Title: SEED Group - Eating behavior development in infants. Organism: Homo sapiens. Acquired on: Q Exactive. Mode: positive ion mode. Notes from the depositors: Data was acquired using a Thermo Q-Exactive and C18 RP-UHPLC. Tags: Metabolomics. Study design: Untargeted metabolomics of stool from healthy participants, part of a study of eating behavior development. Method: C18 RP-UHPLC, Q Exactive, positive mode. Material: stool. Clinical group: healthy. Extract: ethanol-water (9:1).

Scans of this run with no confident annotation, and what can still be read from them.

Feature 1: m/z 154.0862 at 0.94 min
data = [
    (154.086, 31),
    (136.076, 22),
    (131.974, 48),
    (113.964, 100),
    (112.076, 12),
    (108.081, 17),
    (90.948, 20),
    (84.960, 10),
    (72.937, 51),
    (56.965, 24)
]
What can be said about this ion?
Ion formula C8H12NO2+; adduct and structure open. A better scan would help confirm this. Some main peaks are unassigned, so the spectrum may be mixed.

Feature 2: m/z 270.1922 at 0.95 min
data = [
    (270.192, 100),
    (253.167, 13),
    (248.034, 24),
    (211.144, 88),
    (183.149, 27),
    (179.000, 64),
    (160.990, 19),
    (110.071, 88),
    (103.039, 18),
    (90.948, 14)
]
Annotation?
C12H24N5O2+; most likely C12H23N5O2 as [M+H]+. No structure assigned. A better scan would help confirm this.
Annotated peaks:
110.071: C5H8N3+
183.149: C10H19N2O+ (loss of C2H5N3O)
211.144: C11H19N2O2+ (loss of CH5N3)
253.167: C12H21N4O2+ (loss of NH3)
270.192: C12H24N5O2+ (precursor)
Ranked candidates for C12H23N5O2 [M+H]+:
cyclo(L-Leu-Arg), CC(C)CC1NC(=O)C(CCCNC(=N)N)NC1=O 0.41
CCC(C)C1NC(=O)C(CCCNC(=N)N)NC1=O (in silico) 0.07
other 0.52

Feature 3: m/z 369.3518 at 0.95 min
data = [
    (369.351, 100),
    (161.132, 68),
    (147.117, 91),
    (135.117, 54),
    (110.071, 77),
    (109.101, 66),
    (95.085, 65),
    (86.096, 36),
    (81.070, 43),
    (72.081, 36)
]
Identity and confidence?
Low-mass fragments fit 161.132 C12H17+, 147.117 C11H15+, 135.117 C10H15+, 109.101 C8H13+, 95.085 C7H11+, 86.096 C5H12N+, 81.070 C6H9+, 72.081 C4H10N+.

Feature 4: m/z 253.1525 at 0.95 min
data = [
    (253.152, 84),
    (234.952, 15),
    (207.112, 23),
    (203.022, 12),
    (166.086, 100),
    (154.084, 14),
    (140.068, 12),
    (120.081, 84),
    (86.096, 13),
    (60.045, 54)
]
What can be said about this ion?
Tentative composition C11H22N2NaO3+.
Annotated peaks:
60.045: C2H6NO+
86.096: C5H12N+
120.081: C8H10N+
140.068: C5H11NNaO2+
154.084: C6H13NNaO2+ (loss of C5H9NO)
166.086: C9H12NO2+ (loss of C2H10NNaO)
253.152: C11H22N2NaO3+ (precursor)

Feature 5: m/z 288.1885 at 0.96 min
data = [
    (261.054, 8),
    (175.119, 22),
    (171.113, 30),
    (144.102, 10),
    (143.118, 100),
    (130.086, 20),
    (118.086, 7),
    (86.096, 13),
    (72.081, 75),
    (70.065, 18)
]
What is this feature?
Low-mass fragments fit 118.086 C5H12NO2+, 86.096 C5H12N+, 72.081 C4H10N+, 70.065 C4H8N+.

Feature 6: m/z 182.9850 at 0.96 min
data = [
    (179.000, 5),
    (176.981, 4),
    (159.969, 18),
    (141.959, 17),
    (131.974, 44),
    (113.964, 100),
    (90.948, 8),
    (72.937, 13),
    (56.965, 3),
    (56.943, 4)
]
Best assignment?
Reads as inorganic or metal-containing ion.

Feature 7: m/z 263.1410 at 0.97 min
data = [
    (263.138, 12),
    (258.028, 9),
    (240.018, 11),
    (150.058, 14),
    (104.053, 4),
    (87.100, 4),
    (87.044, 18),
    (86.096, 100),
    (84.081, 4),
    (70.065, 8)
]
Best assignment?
Likely Leu-met, CSCCC(NC(=O)C(N)CC(C)C)C(=O)O or a close isomer (C11H22N2O3S, [M+H]+).
Annotated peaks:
70.065: C4H8N+
86.096: C5H12N+
87.044: C4H7O2+
150.058: C5H12NO2S+
Ranked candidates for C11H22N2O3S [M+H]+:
Leu-met, CSCCC(NC(=O)C(N)CC(C)C)C(=O)O 0.37
H-Ile-Met-OH, CCC(C)C(N)C(=O)NC(CCSC)C(=O)O 0.06
other 0.57

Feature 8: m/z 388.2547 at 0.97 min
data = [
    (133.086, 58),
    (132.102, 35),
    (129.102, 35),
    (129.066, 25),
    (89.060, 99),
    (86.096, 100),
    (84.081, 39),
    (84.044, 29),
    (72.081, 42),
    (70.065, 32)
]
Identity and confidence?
C17H34N5O5+; most likely C17H30N4O5 as [M+NH4]+. No structure assigned. A better scan would help confirm this.
Annotated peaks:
70.065: C4H8N+
72.081: C4H10N+
84.044: C4H6NO+
84.081: C5H10N+
86.096: C5H12N+
129.066: C5H9N2O2+
129.102: C6H13N2O+
132.102: C6H14NO2+

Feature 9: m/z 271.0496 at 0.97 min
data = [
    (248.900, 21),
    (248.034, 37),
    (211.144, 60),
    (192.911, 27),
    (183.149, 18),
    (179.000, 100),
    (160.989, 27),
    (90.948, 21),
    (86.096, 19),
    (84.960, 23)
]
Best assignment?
Reads as iron adduct ion (FeC7H20N2O3Cl+).

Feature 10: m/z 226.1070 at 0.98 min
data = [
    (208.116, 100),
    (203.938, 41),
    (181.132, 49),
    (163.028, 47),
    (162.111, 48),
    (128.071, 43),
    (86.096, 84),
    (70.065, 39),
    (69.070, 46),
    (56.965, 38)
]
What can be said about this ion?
Tentative composition C11H16NO4+. A better scan would help confirm this.
Annotated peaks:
69.070: C5H9+
70.065: C4H8N+
86.096: C5H12N+
128.071: C6H10NO2+ (loss of C5H6O2)

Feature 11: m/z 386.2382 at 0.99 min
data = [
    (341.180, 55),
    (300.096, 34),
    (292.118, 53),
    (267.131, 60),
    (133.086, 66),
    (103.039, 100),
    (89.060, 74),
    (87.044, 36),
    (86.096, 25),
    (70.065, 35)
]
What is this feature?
Tentative composition C16H36NO9+. A better scan would help confirm this.
Annotated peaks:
87.044: C4H7O2+
89.060: C4H9O2+
103.039: C4H7O3+
341.180: C14H29O9+ (loss of C2H7N)

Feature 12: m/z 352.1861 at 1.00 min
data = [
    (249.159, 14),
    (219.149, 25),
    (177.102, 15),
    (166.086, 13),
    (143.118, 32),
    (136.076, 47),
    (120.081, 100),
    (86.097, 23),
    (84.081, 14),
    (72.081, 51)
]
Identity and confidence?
Tentatively Val-Ala-Tyr, CC(NC(=O)C(N)C(C)C)C(=O)NC(Cc1ccc(O)cc1)C(=O)O or a related isomer (C17H25N3O5, [M+H]+). A better scan would help confirm this.
Annotated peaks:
72.081: C4H10N+
84.081: C5H10N+
86.097: C5H12N+
120.081: C8H10N+
136.076: C8H10NO+
143.118: C7H15N2O+
166.086: C9H12NO2+
177.102: C10H13N2O+
219.149: C13H19N2O+
249.159: C14H21N2O2+
Ranked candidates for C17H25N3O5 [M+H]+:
Val-Ala-Tyr, CC(NC(=O)C(N)C(C)C)C(=O)NC(Cc1ccc(O)cc1)C(=O)O 0.32
Ala-Val-Tyr, CC(N)C(=O)NC(C(=O)NC(Cc1ccc(O)cc1)C(=O)O)C(C)C 0.03
other 0.65

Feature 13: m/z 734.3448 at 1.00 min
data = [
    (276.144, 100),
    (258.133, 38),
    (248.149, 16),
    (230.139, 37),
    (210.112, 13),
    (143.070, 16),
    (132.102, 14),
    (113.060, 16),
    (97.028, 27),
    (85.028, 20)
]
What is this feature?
Tentative composition C30H56NO19+.
Annotated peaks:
85.028: C4H5O2+
97.028: C5H5O2+
113.060: C6H9O2+
132.102: C6H14NO2+
143.070: C7H11O3+
210.112: C11H16NO3+
230.139: C11H20NO4+
248.149: C11H22NO5+
258.133: C12H20NO5+
276.144: C12H22NO6+

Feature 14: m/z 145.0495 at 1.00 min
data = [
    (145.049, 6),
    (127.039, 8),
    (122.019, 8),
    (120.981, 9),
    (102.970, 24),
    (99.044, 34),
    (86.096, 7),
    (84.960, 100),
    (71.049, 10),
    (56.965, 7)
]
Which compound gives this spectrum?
Tentative composition C6H9O4+. Some main peaks are unassigned, so the spectrum may be mixed.

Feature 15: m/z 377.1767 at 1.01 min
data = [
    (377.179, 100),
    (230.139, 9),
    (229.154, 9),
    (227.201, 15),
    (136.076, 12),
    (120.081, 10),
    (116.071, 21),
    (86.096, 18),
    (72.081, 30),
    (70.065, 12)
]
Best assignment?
Low-mass fragments fit 136.076 C8H10NO+, 120.081 C8H10N+, 116.071 C5H10NO2+, 86.096 C5H12N+, 72.081 C4H10N+, 70.065 C4H8N+.

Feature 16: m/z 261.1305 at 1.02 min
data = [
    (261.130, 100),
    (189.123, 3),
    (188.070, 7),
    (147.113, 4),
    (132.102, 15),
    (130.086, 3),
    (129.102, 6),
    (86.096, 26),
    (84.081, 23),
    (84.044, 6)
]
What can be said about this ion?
Low-mass fragments fit 86.096 C5H12N+, 84.081 C5H10N+, 84.044 C4H6NO+.

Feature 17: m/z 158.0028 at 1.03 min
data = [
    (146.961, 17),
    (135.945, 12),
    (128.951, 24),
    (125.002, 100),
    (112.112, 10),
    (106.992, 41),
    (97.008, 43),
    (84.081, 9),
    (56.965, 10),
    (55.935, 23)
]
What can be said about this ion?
Not annotated.

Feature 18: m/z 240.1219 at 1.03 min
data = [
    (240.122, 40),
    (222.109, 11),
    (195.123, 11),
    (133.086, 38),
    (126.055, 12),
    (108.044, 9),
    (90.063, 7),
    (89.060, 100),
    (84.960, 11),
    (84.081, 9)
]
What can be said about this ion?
C12H18NO4+; most likely C12H17NO4 as [M+H]+. No structure assigned.
Annotated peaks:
84.081: C5H10N+
89.060: C4H9O2+
108.044: C6H6NO+
126.055: C6H8NO2+
240.122: C12H18NO4+ (precursor)

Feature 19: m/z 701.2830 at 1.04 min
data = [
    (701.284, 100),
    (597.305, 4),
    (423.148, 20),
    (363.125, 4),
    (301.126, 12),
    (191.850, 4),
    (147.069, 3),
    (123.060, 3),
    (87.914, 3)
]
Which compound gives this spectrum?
Tentative formulas, best first: C43H40ClF2N4O+ (score 0.40, explains 81%).

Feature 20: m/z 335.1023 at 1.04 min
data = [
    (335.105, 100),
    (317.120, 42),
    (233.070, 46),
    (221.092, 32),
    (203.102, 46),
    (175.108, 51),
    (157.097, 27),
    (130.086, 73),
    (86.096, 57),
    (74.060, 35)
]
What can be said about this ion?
Low-mass fragments fit 157.097 C7H13N2O2+, 86.096 C5H12N+, 74.060 C3H8NO+.

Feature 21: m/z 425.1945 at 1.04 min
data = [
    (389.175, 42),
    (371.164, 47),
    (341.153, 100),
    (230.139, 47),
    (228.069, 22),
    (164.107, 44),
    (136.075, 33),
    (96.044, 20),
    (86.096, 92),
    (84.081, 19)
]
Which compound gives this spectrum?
Tentative composition C17H33N2O8S+.
Annotated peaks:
84.081: C5H10N+
86.096: C5H12N+
96.044: C5H6NO+
136.075: C8H10NO+
164.107: C10H14NO+
228.069: C10H14NO3S+
230.139: C11H20NO4+
341.153: C16H25N2O4S+ (loss of CH8O4)
371.164: C17H27N2O5S+ (loss of 3 H2O)
389.175: C17H29N2O6S+ (loss of 2 H2O)

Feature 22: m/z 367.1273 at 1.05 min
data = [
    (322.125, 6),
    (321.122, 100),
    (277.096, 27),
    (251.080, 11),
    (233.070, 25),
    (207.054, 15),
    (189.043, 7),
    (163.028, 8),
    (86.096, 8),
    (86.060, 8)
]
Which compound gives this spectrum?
Losses from the precursor: CH2O2 to 321.122. Low-mass fragments fit 86.096 C5H12N+, 86.060 C4H8NO+. Tentative formulas, best first: C12H23N4O7S+ (score 0.21, explains 92%).

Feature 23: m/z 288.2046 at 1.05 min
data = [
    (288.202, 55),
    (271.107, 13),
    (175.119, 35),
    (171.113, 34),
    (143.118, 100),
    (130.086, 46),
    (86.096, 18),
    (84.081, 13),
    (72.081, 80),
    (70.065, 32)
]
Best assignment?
C12H26N5O3+; most likely C12H25N5O3 as [M+H]+. No structure assigned.
Annotated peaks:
70.065: C4H8N+
72.081: C4H10N+
84.081: C5H10N+
86.096: C5H12N+
130.086: C6H12NO2+
143.118: C7H15N2O+
171.113: C8H15N2O2+
175.119: C6H15N4O2+
288.202: C12H26N5O3+ (precursor)

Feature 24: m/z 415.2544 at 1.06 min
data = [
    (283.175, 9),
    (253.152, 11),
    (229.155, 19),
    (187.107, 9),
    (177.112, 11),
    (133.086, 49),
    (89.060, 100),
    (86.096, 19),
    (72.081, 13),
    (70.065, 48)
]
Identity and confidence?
Low-mass fragments fit 89.060 C4H9O2+, 86.096 C5H12N+, 72.081 C4H10N+, 70.065 C4H8N+. Tentative formulas, best first: C19H35N4O6+ (score 0.12, explains 100%).

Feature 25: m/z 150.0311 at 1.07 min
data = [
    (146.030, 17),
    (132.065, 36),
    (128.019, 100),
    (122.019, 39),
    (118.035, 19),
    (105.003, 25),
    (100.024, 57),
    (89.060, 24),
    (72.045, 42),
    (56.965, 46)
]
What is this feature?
Low-mass fragments fit 89.060 C4H9O2+, 72.045 C3H6NO+.

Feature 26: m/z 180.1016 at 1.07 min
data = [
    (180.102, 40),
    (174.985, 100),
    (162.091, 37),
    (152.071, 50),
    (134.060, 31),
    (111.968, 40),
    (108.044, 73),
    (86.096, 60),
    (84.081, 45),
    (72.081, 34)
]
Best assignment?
C10H14NO2+; most likely C10H13NO2 as [M+H]+. No structure assigned.
Annotated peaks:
72.081: C4H10N+
84.081: C5H10N+ (loss of C5H4O2)
108.044: C6H6NO+ (loss of C4H8O)
134.060: C8H8NO+ (loss of C2H6O)
152.071: C8H10NO2+ (loss of C2H4)
162.091: C10H12NO+ (loss of H2O)
180.102: C10H14NO2+ (precursor)
Ranked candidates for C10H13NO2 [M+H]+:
phenacetin, CCOc1ccc(NC(C)=O)cc1 0.13
other 0.87

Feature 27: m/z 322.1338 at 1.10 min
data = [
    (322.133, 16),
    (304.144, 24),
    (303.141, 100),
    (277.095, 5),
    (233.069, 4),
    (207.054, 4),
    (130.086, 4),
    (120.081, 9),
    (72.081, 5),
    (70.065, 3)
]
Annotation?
Low-mass fragments fit 120.081 C8H10N+, 72.081 C4H10N+.

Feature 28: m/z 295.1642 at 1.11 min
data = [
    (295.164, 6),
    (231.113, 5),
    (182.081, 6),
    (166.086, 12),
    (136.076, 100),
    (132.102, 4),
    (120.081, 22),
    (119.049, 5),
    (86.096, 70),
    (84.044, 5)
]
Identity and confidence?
Likely Ile-Tyr, CCC(C)C(N)C(=O)NC(Cc1ccc(O)cc1)C(=O)O or a close isomer (C15H22N2O4, [M+H]+).
Annotated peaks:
84.044: C4H6NO+
86.096: C5H12N+
119.049: C8H7O+
120.081: C8H10N+
136.076: C8H10NO+
166.086: C9H12NO2+
182.081: C9H12NO3+
231.113: C13H15N2O2+ (loss of C2H8O2)
295.164: C15H23N2O4+ (precursor)
Ranked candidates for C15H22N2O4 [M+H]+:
H-Leu-Tyr-OH, CC(C)CC(N)C(=O)NC(Cc1ccc(O)cc1)C(=O)O 0.30
Ile-Tyr, CCC(C)C(N)C(=O)NC(Cc1ccc(O)cc1)C(=O)O 0.06
H-Tyr-Leu-OH, CC(C)CC(NC(=O)C(N)Cc1ccc(O)cc1)C(=O)O 0.06
other 0.58

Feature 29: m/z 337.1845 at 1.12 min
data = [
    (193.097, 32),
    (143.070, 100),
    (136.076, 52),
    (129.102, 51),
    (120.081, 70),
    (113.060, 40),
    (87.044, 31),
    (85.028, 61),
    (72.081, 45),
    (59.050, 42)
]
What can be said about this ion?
Low-mass fragments fit 143.070 C7H11O3+, 136.076 C8H10NO+, 120.081 C8H10N+, 87.044 C4H7O2+, 85.028 C4H5O2+, 72.081 C4H10N+, 59.050 C3H7O+.

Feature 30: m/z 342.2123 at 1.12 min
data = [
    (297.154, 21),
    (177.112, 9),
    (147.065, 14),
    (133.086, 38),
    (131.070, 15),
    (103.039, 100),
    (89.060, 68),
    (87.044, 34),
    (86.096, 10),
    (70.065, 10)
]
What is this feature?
Tentatively CCOC(=O)COCCOCCOCCOCCOCCO or a related isomer (C14H28O8, [M+NH4]+).
Annotated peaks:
87.044: C4H7O2+
89.060: C4H9O2+
103.039: C4H7O3+
131.070: C6H11O3+
147.065: C6H11O4+
177.112: C8H17O4+
297.154: C12H25O8+ (loss of C2H7N)
Ranked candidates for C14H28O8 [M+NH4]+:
CCOC(=O)COCCOCCOCCOCCOCCO 0.42
other 0.58
